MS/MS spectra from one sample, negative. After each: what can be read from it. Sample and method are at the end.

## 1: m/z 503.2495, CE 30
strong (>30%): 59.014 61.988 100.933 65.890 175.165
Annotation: Best ion formula, uncertain: C24H39O11-. Another ion of the same compound would help confirm this. Much of the strong signal is not assigned to this ion. The spectrum may be mixed. tR 28.6 min.

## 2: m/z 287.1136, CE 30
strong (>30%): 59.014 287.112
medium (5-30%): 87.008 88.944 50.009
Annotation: Best ion formula, uncertain: C13H19O7-. The spectrum may be mixed. tR 28.7 min.

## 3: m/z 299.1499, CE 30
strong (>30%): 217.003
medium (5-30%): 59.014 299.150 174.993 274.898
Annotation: Best ion formula, uncertain: C15H23O6-. Another ion of the same compound would help confirm this. Much of the strong signal is not assigned to this ion. The spectrum may be mixed. tR 28.7 min.

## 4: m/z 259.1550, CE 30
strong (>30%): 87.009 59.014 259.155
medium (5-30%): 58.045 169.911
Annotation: Ion C13H23O5-, likely [M-H]- of C13H24O5; structure open. The spectrum may be mixed. tR 28.7 min.

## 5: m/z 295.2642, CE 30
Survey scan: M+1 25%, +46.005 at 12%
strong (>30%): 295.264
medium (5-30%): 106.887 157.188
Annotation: Ion formula C19H35O2-; adduct and structure open. A better scan would help confirm this. tR 28.7 min.

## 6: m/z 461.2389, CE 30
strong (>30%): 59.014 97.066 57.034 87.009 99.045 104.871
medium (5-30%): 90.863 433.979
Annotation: Best ion formula, uncertain: C22H37O10-. The spectrum may be mixed. tR 28.7 min.

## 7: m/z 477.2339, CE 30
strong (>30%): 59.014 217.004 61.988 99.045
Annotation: Best ion formula, uncertain: C22H37O11-. A better scan would help confirm this. The spectrum may be mixed. tR 28.7 min.

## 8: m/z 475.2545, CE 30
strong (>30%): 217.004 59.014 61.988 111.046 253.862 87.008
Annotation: Best ion formula, uncertain: C23H39O10-. Another ion of the same compound would help confirm this. Much of the strong signal is not assigned to this ion. The spectrum may be mixed. tR 28.7 min.

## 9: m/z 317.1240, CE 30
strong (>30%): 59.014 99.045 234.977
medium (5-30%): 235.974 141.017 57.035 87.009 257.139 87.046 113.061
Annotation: Best ion formula, uncertain: C14H21O8-. A better scan would help confirm this. The spectrum may be mixed. tR 28.7 min.

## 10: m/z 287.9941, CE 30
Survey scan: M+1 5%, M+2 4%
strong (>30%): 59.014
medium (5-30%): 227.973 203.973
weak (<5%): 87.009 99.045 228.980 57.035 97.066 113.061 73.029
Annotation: Neutral losses: C2H4O2 to 227.973. Ranked ion formulas (unconfirmed): C8H8N3O5P2- 0.44; C6H11NO8PS- 0.13. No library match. tR 28.7 min.

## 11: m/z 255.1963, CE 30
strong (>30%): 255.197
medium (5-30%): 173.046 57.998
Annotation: Best ion formula, uncertain: C15H27O3-. A better scan would help confirm this. The spectrum may be mixed. tR 28.7 min.

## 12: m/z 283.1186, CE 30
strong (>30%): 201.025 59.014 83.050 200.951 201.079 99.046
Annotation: Best ion formula, uncertain: C14H19O6-. A better scan would help confirm this. The spectrum may be mixed. tR 28.7 min.

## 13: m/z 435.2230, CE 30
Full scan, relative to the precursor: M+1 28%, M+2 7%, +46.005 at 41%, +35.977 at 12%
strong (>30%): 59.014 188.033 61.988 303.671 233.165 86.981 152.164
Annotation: Best ion formula, uncertain: C20H35O10-. A better scan would help confirm this. Much of the strong signal is not assigned to this ion. tR 28.7 min.

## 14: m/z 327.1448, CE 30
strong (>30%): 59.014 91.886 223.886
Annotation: Best ion formula, uncertain: C16H23O7-. The spectrum may be mixed. tR 28.7 min.

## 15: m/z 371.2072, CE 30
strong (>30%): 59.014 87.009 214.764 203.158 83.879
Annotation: Best ion formula, uncertain: C19H31O7-. The spectrum may be mixed. tR 28.7 min.

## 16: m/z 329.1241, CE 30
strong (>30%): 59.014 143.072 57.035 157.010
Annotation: Best ion formula, uncertain: C15H21O8-. The spectrum may be mixed. tR 28.7 min.

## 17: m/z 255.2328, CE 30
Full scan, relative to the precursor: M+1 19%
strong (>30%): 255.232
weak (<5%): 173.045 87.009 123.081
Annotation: Best ion formula, uncertain: C16H31O2-. A better scan would help confirm this. tR 28.7 min.

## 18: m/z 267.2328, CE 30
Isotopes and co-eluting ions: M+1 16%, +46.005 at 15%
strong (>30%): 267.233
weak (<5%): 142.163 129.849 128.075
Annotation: Ion formula C17H31O2-; adduct and structure open. A better scan would help confirm this. tR 28.7 min.

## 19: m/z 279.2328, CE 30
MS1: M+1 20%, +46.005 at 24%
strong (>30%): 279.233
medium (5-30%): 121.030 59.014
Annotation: Ion formula C18H31O2-; adduct and structure open. A better scan would help confirm this. tR 28.7 min.

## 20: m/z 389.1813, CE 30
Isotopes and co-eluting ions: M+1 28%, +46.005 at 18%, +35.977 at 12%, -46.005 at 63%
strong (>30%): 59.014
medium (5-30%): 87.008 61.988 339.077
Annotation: Ion formula C18H29O9-; adduct and structure open. A better scan would help confirm this. tR 28.7 min.

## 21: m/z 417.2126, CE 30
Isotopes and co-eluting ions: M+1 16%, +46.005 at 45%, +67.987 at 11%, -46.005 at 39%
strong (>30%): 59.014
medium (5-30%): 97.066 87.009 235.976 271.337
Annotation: Best ion formula, uncertain: C20H33O9-. tR 28.7 min.

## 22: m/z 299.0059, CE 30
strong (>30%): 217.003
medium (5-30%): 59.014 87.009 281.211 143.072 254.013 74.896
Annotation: Formula: undetermined. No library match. The spectrum may be mixed. tR 28.7 min.

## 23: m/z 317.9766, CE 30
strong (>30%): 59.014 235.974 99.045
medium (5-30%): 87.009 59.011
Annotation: Reads as salt cluster ion (C6H11NO8PNaK-). The spectrum may be mixed. tR 28.7 min.

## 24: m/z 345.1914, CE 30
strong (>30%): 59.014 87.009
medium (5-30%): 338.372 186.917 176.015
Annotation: Best ion formula, uncertain: C17H29O7-. The spectrum may be mixed. tR 28.7 min.

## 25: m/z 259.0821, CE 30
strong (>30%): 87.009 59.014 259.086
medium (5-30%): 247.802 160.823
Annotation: Ion C11H15O7-, likely [M-H]- of C11H16O7; structure open. The spectrum may be mixed. tR 28.7 min.
Structure candidates for C11H16O7 [M-H]-, most likely first: CC(=O)C1(O)OC(C)C(O)(C(C)=O)C1(O)C(C)=O: 9%; CC(=O)OC1C(C)OC(O)(C(C)=O)C1(O)C(C)=O: 6%; CC(=O)OC1C(C)OC(O)(C(C)=O)C1OC(C)=O: 4%; none of these: 81%

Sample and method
Source: Caenorhabditis elegans
MS platform: Thermo Orbitrap ID-X Tribrid
Study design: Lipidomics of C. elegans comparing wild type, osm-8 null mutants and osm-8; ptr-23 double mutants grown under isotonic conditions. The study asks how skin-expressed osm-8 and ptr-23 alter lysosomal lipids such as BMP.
Method: negative mode lipidomics, C18
Medium: NGM plates with OP50, 51 mM NaCl
Time: day 1 adult
Material: whole worms (day 1 adults)
Genotype: wild type
Project: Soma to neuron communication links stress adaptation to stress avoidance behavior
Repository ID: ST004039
